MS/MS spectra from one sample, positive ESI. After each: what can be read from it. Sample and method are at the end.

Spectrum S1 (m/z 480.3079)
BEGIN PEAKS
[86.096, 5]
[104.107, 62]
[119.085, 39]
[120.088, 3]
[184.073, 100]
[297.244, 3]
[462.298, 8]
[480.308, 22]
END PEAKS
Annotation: Ion C23H47NO7P+, likely [M+H]+ of C23H46NO7P; structure open. Class: Glycerophospholipids. Confidence 0.96. The spectrum may be mixed. Eluted at 1.8 min. CE 30.
Peak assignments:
- 480.308: C23H47NO7P+ (precursor)
- 462.298: C23H45NO6P+ (loss of H2O)
- 184.073: C5H15NO4P+
- 119.085: C9H11+
- 104.107: C5H14NO+
- 86.096: C5H12N+

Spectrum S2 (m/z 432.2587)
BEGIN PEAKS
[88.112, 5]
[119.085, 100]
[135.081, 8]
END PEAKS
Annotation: Tentative formulas, best first: C21H38NO8+ (score 0.87, explains 71%). Under C21H38NO8+: fragments: 135.081 C9H11O+, 119.085 C9H11+. The spectrum may be mixed. Eluted at 1.8 min. CE 30.

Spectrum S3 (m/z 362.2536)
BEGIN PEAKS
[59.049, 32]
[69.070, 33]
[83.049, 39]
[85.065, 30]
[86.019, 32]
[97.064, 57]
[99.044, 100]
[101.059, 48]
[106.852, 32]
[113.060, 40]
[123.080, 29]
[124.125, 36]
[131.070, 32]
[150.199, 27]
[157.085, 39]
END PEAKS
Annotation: Best ion formula, uncertain: C18H36NO6+. Another ion of the same compound would help confirm this. Confidence 0.57. The spectrum may be mixed. Eluted at 1.8 min. CE 30.
Peak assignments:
- 157.085: C8H13O3+
- 131.070: C6H11O3+
- 123.080: C8H11O+
- 113.060: C6H9O2+
- 101.059: C5H9O2+
- 99.044: C5H7O2+
- 97.064: C6H9O+
- 85.065: C5H9O+
- 83.049: C5H7O+
- 69.070: C5H9+
- 59.049: C3H7O+

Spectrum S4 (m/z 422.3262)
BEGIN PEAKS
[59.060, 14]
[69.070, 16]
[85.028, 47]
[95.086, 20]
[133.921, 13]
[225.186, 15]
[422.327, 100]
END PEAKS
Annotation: Best ion formula, uncertain: C25H44NO4+. Confidence 0.79. The spectrum may be mixed. Eluted at 1.8 min. CE 30.
Peak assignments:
- 422.327: C25H44NO4+ (precursor)
- 95.086: C7H11+
- 85.028: C4H5O2+
- 69.070: C5H9+

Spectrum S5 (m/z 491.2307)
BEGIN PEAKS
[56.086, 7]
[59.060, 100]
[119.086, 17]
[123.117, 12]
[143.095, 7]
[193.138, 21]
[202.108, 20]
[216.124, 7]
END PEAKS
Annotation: By mass alone: 123.117 C9H15+, 119.086 C9H11+, 59.060 C2H7N2+. Eluted at 1.8 min. CE 30.

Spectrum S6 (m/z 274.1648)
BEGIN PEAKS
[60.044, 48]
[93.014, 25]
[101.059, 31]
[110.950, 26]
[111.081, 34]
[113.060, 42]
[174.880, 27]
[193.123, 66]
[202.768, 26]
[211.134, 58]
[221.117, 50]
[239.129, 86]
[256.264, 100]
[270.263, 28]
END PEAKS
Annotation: Composition C13H24NO5+; not identified further. A better scan would help confirm this. The spectrum may be mixed. Eluted at 1.8 min. CE 30.

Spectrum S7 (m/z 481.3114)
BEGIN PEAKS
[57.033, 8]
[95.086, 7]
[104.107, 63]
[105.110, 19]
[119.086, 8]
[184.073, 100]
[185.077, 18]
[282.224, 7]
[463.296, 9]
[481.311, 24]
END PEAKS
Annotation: A weak lead: LPC 15:1, C23H46NO7P, [M+H]+. The selected precursor is its M+1 isotope peak. Confidence 0.53. Eluted at 1.9 min. CE 30.

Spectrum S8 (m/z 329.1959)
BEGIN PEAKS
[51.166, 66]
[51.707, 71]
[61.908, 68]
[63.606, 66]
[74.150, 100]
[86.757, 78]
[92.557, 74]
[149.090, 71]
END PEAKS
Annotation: Best ion formula, uncertain: C17H29O6+. Another ion of the same compound would help confirm this. Some main peaks are unassigned, so the spectrum may be mixed. The spectrum may be mixed. Eluted at 1.9 min. CE 30.

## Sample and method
Instrument: Thermo Orbitrap ID-X Tribrid
Method: positive mode lipidomics, C18
Run type: pooled QC
Sample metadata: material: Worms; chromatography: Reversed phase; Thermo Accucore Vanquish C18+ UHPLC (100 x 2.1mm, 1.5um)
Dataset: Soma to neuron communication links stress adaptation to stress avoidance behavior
